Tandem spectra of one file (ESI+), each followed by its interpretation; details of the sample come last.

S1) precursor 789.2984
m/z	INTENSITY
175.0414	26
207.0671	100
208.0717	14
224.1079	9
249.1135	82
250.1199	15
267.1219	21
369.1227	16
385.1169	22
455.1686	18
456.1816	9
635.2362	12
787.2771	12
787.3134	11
Ion formula probably C39H49O17+. Eluted at 3.4 min.

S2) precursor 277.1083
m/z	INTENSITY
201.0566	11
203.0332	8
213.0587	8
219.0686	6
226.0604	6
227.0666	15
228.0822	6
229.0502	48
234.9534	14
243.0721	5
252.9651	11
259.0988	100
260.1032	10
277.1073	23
Composition C15H17O5+; not identified further. A better scan would help confirm this. Eluted at 3.5 min.

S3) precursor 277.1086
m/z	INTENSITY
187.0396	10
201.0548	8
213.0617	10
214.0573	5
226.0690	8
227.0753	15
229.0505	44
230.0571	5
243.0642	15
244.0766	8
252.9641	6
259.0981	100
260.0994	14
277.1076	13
Likely formula C15H16O5 ([M+H]+, ion C15H17O5+). A better scan would help confirm this. Eluted at 3.5 min.
Peaks: 187.0396: C11H7O3+ (C4H10O2 lost) | 201.0548: C12H9O3+ (C3H8O2 lost) | 229.0505: C13H9O4+ (C2H8O lost) | 243.0642: C14H11O4+ (CH6O lost) | 259.0981: C15H15O4+ (H2O lost) | 277.1076: C15H17O5+ precursor

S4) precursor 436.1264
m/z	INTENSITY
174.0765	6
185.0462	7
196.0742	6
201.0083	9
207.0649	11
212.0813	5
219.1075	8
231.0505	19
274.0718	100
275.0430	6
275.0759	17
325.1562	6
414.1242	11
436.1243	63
Likely formula C20H21NO10 ([M+H]+, ion C20H22NO10+). A better scan would help confirm this. Eluted at 3.5 min.
Peaks: 174.0765: C7H12NO4+ | 196.0742: C13H10NO+ | 207.0649: C11H11O4+ | 231.0505: C9H11O7+ | 274.0718: C14H12NO5+ | 436.1243: C20H22NO10+ precursor

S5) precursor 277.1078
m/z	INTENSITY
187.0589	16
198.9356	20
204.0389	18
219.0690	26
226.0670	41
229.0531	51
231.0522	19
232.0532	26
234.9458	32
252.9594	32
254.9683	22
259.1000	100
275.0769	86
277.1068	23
Composition C15H17O5+; not identified further. A better scan would help confirm this. Some main peaks are unassigned, so the spectrum may be mixed. Eluted at 3.5 min.

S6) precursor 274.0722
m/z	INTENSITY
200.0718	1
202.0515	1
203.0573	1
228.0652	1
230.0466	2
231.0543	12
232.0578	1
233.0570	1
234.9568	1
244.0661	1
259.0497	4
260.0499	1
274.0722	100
Composition C14H12NO5+; not identified further. A better scan would help confirm this. Eluted at 3.6 min.
Peaks: 200.0718: C12H10NO2+ (C2H2O3 lost) | 228.0652: C13H10NO3+ (CH2O2 lost) | 274.0722: C14H12NO5+ precursor

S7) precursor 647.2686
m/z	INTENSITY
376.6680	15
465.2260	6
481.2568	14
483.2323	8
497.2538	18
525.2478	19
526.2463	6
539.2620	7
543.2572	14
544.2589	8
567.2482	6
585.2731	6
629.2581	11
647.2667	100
Ion formula probably C31H44NaO13+. Eluted at 3.6 min.
Peaks: 483.2323: C26H36NaO7+ | 539.2620: C29H40NaO8+ | 629.2581: C31H42NaO12+ (H2O lost) | 647.2667: C31H44NaO13+ precursor

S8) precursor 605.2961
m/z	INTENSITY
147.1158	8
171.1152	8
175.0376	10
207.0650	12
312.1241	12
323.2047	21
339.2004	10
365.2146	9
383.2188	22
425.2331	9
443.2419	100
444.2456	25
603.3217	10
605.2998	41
Ion formula probably C32H45O11+. A better scan would help confirm this. Eluted at 3.6 min.
Possible structures for C32H44O11 [M+H]+ (probability): CC(=O)OC1C(c2ccc(=O)oc2)C2(C)CCC3C(CCC4CC(OC5OC(CO)C(O)C(O)C5O)CCC43C)C23OC13 (14%) | CC(=O)OC1CC2(O)C3CCC4=CC(OC5OC(CO)C(O)C(O)C5O)CCC4(C)C3CCC2(C)C1c1ccc(=O)oc1 (4%) | not listed (82%)
Peaks: 147.1158: C11H15+ | 171.1152: C13H15+ | 175.0376: C10H7O3+ | 207.0650: C11H11O4+ | 323.2047: C15H31O7+ | 339.2004: C15H31O8+ | 365.2146: C17H33O8+ | 383.2188: C24H31O4+ | 425.2331: C26H33O5+ | 443.2419: C26H35O6+ | 605.2998: C32H45O11+ precursor

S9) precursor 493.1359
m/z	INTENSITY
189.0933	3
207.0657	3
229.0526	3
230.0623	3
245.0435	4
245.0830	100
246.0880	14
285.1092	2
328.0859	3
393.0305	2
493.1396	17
Ion formula probably C23H25O12+. A better scan would help confirm this. Eluted at 3.7 min.

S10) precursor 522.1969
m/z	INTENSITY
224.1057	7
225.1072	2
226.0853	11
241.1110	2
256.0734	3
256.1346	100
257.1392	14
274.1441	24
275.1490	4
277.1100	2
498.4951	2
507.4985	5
Likely formula C25H31NO11 ([M+H]+, ion C25H32NO11+). Eluted at 3.7 min.
Possible structures for C25H31NO11 [M+H]+ (probability): COc1c(C=CC(C)(C)OC2OC(COC(=O)CC(=O)O)C(O)C(O)C2O)c(=O)n(C)c2ccccc12 (in silico) (14%) | not listed (86%)
Peaks: 224.1057: C15H14NO+ | 226.0853: C14H12NO2+ | 256.1346: C16H18NO2+ | 274.1441: C16H20NO3+

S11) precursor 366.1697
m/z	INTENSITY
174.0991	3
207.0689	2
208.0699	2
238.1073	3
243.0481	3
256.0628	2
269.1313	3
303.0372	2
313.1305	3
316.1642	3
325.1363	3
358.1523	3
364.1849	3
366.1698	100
Ion formula probably C20H25NNaO4+. Another ion of the same compound would help confirm this. Eluted at 3.7 min.

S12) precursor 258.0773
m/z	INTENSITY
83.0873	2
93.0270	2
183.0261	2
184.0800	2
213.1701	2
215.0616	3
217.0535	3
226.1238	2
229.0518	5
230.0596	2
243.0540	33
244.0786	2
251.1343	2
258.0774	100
Ion formula probably C14H12NO4+. A better scan would help confirm this. Eluted at 3.7 min.

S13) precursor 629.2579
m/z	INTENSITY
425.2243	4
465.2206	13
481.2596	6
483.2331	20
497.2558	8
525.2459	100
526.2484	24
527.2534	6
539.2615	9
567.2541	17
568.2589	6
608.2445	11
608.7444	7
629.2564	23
Ion formula probably C31H42NaO12+. A better scan would help confirm this. Eluted at 3.7 min.
Peaks: 465.2206: C26H34NaO6+ | 497.2558: C29H37O7+ | 567.2541: C30H40NaO9+ (CH2O3 lost) | 629.2564: C31H42NaO12+ precursor

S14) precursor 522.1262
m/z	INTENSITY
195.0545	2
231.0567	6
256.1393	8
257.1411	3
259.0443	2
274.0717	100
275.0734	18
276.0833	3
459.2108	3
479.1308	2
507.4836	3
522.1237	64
Tentative formulas, best first: C23H24NO13+, score 0.35. Eluted at 3.7 min.

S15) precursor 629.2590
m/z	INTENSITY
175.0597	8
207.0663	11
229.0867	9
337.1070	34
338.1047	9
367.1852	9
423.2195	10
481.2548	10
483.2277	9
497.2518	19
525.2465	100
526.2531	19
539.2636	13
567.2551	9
Ion formula probably C31H42NaO12+. A better scan would help confirm this. Eluted at 3.8 min.
Peaks: 175.0597: C7H11O5+ | 207.0663: C11H11O4+ | 229.0867: C14H13O3+ | 367.1852: C21H28NaO4+ | 567.2551: C30H40NaO9+ (CH2O3 lost)

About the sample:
Organism: Citrus sinensis
Instrument: maXis 4G
Preparation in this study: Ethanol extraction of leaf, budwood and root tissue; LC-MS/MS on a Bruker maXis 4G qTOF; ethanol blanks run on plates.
Health: Survivor
Material: Roots
Extract: ethanol
Strain: Hamlin scion
Disease rating: 1
Genotype: rootstock Swingle
Setting: orchard grove
Data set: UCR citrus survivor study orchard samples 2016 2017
